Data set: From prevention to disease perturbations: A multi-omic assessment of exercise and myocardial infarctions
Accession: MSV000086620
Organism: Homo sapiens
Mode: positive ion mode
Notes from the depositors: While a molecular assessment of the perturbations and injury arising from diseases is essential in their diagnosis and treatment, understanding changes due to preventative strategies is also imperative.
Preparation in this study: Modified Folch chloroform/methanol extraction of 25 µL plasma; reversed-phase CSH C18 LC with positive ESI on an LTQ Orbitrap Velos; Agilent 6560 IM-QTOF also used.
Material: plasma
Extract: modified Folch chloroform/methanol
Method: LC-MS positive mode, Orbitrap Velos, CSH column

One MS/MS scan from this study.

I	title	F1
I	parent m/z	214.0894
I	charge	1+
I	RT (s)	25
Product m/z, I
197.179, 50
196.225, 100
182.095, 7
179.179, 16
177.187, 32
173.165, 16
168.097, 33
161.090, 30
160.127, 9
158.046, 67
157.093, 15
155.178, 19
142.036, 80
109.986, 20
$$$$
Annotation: No confident formula. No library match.
